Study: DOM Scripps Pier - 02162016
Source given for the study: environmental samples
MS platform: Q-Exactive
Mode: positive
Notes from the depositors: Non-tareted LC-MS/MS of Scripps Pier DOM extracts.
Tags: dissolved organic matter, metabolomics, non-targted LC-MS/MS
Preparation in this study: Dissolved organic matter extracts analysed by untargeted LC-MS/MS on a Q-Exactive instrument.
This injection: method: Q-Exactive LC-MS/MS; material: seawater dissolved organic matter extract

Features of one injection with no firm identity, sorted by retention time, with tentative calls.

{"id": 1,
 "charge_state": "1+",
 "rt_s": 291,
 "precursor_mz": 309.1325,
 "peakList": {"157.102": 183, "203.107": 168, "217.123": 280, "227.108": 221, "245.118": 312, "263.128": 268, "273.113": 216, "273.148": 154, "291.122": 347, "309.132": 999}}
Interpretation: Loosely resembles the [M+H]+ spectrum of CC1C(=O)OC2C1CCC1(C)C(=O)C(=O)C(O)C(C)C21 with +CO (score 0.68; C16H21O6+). Candidate ion formulas, none certain: C16H21O6+ 0.88. If right, neutral C16H20O6, [M+H]+. If C16H21O6+: assigned ions: 291.122 C16H19O5+, 273.113 C16H17O4+, 263.128 C15H19O4+, 245.118 C15H17O3+, 227.108 C15H15O2+, 217.123 C14H17O2+, 203.107 C13H15O2+, 157.102 C12H13+. Mass differences fit H2O to 291.122, CH2O2 to 263.128.

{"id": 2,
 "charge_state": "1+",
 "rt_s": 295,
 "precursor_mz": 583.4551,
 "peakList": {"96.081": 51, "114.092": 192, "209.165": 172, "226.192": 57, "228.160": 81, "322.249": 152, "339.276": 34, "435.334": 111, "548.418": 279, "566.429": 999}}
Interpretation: Likely formula C30H55N5O5 ([M+NH4]+, ion C30H59N6O5+).
Structure candidates for C30H55N5O5 [M+NH4]+, most likely first: 49% O=C1CCCCCNC(=O)CCCCCNC(=O)CCCCCNC(=O)CCCCCNC(=O)CCCCCN1 | 51% other
Fragment ions: 566.429 C30H56N5O5+ loss of NH3 | 548.418 C30H54N5O4+ loss of H2O + NH3 | 435.334 C24H43N4O3+ | 322.249 C18H32N3O2+ | 228.160 C12H22NO3+ | 226.192 C12H24N3O+ | 209.165 C12H21N2O+ | 114.092 C6H12NO+ | 96.081 C6H10N+

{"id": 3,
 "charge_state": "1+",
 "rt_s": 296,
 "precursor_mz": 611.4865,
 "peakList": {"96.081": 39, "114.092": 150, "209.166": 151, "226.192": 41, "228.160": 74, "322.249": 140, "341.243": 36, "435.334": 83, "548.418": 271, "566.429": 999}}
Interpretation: Mass differences fit C2H7N to 566.429. Fragments with one fitting formula: 114.092 C6H12NO+.

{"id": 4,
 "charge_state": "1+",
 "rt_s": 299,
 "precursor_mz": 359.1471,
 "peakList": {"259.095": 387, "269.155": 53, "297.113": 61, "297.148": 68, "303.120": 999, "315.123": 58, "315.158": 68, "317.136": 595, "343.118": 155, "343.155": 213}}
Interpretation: Ion formula probably C18H24NaO6+.
Fragment ions: 317.136 C16H22NaO5+ loss of C2H2O | 315.158 C17H24NaO4+ loss of CO2 | 303.120 C15H20NaO5+ loss of C3H4O | 297.148 C17H22NaO3+ loss of CH2O3 | 259.095 C13H16NaO4+

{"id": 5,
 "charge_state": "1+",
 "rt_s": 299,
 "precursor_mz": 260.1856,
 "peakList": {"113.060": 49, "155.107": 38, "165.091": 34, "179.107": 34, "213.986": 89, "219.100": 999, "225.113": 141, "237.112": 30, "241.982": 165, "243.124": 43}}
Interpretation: Ion formula probably C13H26NO4+. The call may need more than this one scan. Some main peaks are unassigned, so the spectrum may be mixed.

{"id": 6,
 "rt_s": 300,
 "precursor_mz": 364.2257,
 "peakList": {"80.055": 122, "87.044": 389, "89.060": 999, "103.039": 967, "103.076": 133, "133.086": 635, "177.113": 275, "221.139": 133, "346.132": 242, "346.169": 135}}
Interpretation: Fragments with one fitting formula: 133.086 C6H13O3+, 103.076 C5H11O2+, 103.039 C4H7O3+, 89.060 C4H9O2+, 87.044 C4H7O2+. Often a marker: 133.086 (polyethylene glycol unit), 89.060 (polyethylene glycol unit); isomers are possible.

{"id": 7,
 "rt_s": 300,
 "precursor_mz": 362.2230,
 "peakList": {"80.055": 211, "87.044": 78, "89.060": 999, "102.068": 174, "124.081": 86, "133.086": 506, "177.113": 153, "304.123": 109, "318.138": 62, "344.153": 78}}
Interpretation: Fragments with one fitting formula: 133.086 C6H13O3+, 89.060 C4H9O2+, 87.044 C4H7O2+. Often a marker: 133.086 (polyethylene glycol unit), 89.060 (polyethylene glycol unit); isomers are possible.

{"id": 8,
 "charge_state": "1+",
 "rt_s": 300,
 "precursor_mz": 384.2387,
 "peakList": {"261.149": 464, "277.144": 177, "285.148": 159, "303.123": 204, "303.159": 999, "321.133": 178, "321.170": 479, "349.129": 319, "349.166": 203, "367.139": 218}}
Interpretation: Ion formula probably C20H34NO6+. Some main peaks are unassigned, so the spectrum may be mixed.

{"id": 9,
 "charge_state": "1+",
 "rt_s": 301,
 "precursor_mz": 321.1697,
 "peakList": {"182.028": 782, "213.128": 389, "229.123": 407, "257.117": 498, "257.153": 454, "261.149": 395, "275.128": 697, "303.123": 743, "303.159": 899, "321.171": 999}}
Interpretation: Ion formula probably C18H25O5+.
Fragment ions: 321.171 precursor | 303.159 C18H23O4+ loss of H2O | 275.128 C16H19O4+ loss of C2H6O | 261.149 C16H21O3+ loss of C2H4O2 | 257.153 C17H21O2+ loss of CH2O2 + H2O | 257.117 C16H17O3+ loss of C2H8O2 | 229.123 C15H17O2+ loss of C3H8O3 | 213.128 C15H17O+

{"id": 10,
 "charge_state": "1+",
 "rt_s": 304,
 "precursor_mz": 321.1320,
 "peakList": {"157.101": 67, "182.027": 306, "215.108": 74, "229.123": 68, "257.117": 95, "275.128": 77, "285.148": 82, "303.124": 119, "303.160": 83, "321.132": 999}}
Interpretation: Ion formula probably C15H22NaO6+.

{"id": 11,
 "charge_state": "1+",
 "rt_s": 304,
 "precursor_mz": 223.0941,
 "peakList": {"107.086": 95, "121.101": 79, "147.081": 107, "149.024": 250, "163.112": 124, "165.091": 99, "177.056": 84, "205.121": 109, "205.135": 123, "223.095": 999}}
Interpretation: Ion formula probably C10H16NaO4+.

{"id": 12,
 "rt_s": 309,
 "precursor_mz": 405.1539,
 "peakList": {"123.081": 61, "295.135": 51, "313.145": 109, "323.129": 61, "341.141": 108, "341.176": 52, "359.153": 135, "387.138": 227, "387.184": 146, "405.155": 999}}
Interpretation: Ion formula probably C21H25O8+.

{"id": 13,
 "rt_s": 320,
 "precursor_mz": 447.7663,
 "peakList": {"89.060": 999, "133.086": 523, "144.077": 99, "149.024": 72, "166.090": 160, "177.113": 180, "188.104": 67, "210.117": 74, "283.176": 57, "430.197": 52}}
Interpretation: Fragments with one fitting formula: 144.077 C5H10N3O2+, 133.086 C6H13O3+, 89.060 C4H9O2+. Often a marker: 133.086 (polyethylene glycol unit), 89.060 (polyethylene glycol unit); isomers are possible.

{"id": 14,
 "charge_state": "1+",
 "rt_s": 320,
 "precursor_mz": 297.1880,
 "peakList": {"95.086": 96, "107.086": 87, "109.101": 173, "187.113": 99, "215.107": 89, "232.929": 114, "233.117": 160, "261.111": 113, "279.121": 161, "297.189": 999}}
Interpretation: Fragments with one fitting formula: 109.101 C8H13+, 107.086 C8H11+, 95.086 C7H11+.

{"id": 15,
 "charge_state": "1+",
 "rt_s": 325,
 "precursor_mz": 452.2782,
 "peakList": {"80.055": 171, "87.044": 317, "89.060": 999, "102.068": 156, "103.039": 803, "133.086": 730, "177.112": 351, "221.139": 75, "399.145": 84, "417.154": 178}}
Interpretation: Candidate ion formulas, none certain: C21H43NO7P+ 0.49. Fragments with one fitting formula: 133.086 C6H13O3+, 103.039 C4H7O3+, 89.060 C4H9O2+, 87.044 C4H7O2+. Often a marker: 133.086 (polyethylene glycol unit), 89.060 (polyethylene glycol unit); isomers are possible.

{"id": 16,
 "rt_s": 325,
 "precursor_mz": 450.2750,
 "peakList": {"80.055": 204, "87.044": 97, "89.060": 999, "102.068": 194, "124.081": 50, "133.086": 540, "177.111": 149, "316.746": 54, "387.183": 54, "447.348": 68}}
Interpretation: Fragments with one fitting formula: 133.086 C6H13O3+, 89.060 C4H9O2+, 87.044 C4H7O2+. Often a marker: 133.086 (polyethylene glycol unit), 89.060 (polyethylene glycol unit); isomers are possible.

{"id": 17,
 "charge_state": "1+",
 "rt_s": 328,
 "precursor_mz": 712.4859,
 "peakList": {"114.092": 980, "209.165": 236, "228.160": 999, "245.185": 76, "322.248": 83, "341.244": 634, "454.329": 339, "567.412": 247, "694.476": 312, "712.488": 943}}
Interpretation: Likely O=C(O)CCCCCNC(=O)CCCCCNC(=O)CCCCCNC(=O)CCCCCNC(=O)CCCCCNC(=O)CCCCC(=O)O (C36H65N5O9, [M+H]+).
Structure candidates for C36H65N5O9 [M+H]+, most likely first: 71% O=C(O)CCCCCNC(=O)CCCCCNC(=O)CCCCCNC(=O)CCCCCNC(=O)CCCCCNC(=O)CCCCC(=O)O | 29% other
Fragment ions: 712.488 precursor | 694.476 C36H64N5O8+ loss of H2O | 567.412 C30H55N4O6+ | 454.329 C24H44N3O5+ from *CCCCCC(=O)NCCCCCC(=O)NCCCCCC(=O)NCCCCCC(=O)O | 341.244 C18H33N2O4+ from *CCCCCC(=O)NCCCCCC(=O)NCCCCCC(=O)O | 228.160 C12H22NO3+ from *CCCCCC(=O)NCCCCCC(=O)O | 209.165 C12H21N2O+ | 114.092 C6H12NO+

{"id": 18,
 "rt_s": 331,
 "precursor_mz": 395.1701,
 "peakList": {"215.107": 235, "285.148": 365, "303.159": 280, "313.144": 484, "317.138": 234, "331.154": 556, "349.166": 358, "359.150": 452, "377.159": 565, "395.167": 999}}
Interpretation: Mass differences fit 2 H2O to 359.150, CH2O2 + H2O to 331.154, C6H12O6 to 215.107.

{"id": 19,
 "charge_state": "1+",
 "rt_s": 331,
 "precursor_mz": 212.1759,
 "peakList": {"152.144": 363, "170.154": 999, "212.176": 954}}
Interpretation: Likely formula C11H21N3O ([M+H]+, ion C11H22N3O+).
Fragment ions: 212.176 precursor | 170.154 C10H20NO+ loss of CH2N2 | 152.144 C10H18N+ loss of CH4N2O

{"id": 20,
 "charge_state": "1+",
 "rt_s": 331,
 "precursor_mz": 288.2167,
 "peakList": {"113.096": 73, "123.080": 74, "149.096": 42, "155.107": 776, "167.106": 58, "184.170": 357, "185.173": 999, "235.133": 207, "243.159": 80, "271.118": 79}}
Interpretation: Ion formula probably C15H30NO4+.

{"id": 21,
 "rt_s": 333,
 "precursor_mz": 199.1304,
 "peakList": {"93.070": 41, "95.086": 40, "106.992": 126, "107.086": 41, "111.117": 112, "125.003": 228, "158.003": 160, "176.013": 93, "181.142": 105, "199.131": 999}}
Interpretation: Ion formula probably C9H20NaO3+. Another ion of the same compound would help confirm this.

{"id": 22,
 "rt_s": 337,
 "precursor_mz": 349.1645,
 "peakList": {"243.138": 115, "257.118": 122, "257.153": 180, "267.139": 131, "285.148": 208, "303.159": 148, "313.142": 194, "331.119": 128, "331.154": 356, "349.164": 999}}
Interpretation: Likely formula C19H24O6 ([M+H]+, ion C19H25O6+).
Fragment ions: 349.164 precursor | 331.154 C19H23O5+ loss of H2O | 303.159 C18H23O4+ loss of CH2O2 | 285.148 C18H21O3+ loss of CH2O2 + H2O | 267.139 C18H19O2+ loss of CH6O4 | 257.118 C16H17O3+ loss of C3H8O3 | 243.138 C16H19O2+

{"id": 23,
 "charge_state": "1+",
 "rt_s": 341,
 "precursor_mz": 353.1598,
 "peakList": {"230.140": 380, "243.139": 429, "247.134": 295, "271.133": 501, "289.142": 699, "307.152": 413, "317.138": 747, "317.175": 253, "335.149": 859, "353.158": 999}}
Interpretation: Mass differences fit H2O to 335.149, 2 H2O to 317.138.

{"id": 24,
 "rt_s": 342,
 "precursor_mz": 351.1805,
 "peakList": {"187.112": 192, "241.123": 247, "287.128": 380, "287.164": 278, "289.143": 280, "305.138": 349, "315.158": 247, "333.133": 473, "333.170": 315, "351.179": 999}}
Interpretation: Likely formula C19H26O6 ([M+H]+, ion C19H27O6+).
Fragment ions: 351.179 precursor | 333.170 C19H25O5+ loss of H2O | 289.143 C17H21O4+ loss of C2H6O2 | 287.164 C18H23O3+ loss of CH2O2 + H2O | 287.128 C17H19O4+ loss of C2H8O2 | 241.123 C16H17O2+ | 187.112 C13H15O+

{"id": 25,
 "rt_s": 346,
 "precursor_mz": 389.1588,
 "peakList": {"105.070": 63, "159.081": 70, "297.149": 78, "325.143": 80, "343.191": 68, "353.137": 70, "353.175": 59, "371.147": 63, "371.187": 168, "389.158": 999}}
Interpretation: Mass differences fit 2 H2O to 353.137, CH2O2 + H2O to 325.143. Fragments with one fitting formula: 105.070 C8H9+.

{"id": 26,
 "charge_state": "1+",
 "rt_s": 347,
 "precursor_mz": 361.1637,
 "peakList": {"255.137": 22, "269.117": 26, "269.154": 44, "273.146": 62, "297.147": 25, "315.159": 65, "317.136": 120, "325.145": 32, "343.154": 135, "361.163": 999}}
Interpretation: Ion formula probably C20H25O6+. Possibly formed in the source.
Fragment ions: 361.163 precursor | 343.154 C20H23O5+ loss of H2O | 325.145 C20H21O4+ loss of 2 H2O | 315.159 C19H23O4+ loss of CH2O2 | 269.154 C18H21O2+ loss of C2H4O4 | 269.117 C17H17O3+ loss of C3H8O3 | 255.137 C17H19O2+

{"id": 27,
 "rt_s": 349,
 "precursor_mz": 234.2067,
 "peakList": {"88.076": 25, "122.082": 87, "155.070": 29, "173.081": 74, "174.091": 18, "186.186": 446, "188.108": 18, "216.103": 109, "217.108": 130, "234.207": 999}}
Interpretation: [M+H]+ of C12H27NO3; best candidate, uncertain: N,N-bis(2-hydroxyethyl)octan-1-amine oxide, CCCCCCCC[N+]([O-])(CCO)CCO.
Structure candidates for C12H27NO3 [M+H]+, most likely first: 51% N,N-bis(2-hydroxyethyl)octan-1-amine oxide, CCCCCCCC[N+]([O-])(CCO)CCO | 49% other
Fragment ions: 234.207 precursor | 186.186 C11H24NO+ loss of CH4O2 | 122.082 C4H12NO3+ | 88.076 C4H10NO+

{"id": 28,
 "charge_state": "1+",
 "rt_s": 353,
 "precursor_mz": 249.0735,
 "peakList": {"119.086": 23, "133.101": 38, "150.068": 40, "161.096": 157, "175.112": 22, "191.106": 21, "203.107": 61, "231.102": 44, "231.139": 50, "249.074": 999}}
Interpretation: The ion is C11H14NaO5+. Another ion of the same compound would help confirm this.

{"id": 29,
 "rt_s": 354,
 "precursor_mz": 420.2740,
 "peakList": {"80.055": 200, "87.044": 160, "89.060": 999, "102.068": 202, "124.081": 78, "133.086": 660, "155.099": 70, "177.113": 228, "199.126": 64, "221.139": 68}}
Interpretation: Candidate ion formulas, none certain: C24H38NO5+ 0.27. Fragments with one fitting formula: 133.086 C6H13O3+, 89.060 C4H9O2+, 87.044 C4H7O2+. Often a marker: 133.086 (polyethylene glycol unit), 89.060 (polyethylene glycol unit); isomers are possible.

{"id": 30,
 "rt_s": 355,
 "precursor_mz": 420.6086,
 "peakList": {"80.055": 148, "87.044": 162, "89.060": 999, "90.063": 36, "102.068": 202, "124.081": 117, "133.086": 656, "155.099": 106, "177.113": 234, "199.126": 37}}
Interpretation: Fragments with one fitting formula: 133.086 C6H13O3+, 89.060 C4H9O2+, 87.044 C4H7O2+. Often a marker: 133.086 (polyethylene glycol unit), 89.060 (polyethylene glycol unit); isomers are possible.

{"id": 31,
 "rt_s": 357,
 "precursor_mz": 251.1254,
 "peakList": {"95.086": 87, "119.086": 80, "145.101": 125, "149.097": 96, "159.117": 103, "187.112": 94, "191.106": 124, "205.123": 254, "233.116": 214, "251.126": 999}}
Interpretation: Likely formula C12H20O4 ([M+Na]+, ion C12H20NaO4+). A better scan would help confirm this.
Fragment ions: 251.126 precursor | 233.116 C12H18NaO3+ loss of H2O | 191.106 C12H15O2+ loss of H5NaO2 | 159.117 C12H15+ loss of H5NaO4 | 149.097 C10H13O+ | 145.101 C11H13+ | 119.086 C9H11+ | 95.086 C7H11+

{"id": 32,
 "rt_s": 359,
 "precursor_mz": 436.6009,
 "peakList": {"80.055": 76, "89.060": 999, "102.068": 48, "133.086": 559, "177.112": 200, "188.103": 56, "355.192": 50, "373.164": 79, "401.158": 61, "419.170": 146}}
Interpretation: Fragments with one fitting formula: 133.086 C6H13O3+, 89.060 C4H9O2+. Often a marker: 133.086 (polyethylene glycol unit), 89.060 (polyethylene glycol unit); isomers are possible.

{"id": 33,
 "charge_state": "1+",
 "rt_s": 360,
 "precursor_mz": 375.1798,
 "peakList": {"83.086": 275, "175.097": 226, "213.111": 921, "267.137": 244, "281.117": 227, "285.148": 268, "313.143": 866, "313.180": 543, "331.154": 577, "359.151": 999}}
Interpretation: Ion formula probably C21H27O6+.
Fragment ions: 359.151 C20H23O6+ loss of CH4 | 331.154 C19H23O5+ loss of C2H4O | 313.180 C20H25O3+ loss of CH2O3 | 313.143 C19H21O4+ loss of C2H6O2 | 285.148 C18H21O3+ loss of C3H6O3 | 281.117 C18H17O3+ loss of C3H10O3 | 175.097 C8H15O4+ | 83.086 C6H11+

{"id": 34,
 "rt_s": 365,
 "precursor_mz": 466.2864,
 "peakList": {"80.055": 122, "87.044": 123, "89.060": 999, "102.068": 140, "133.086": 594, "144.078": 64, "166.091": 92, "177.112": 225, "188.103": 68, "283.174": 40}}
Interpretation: Fragments with one fitting formula: 133.086 C6H13O3+, 89.060 C4H9O2+, 87.044 C4H7O2+. Often a marker: 133.086 (polyethylene glycol unit), 89.060 (polyethylene glycol unit); isomers are possible.
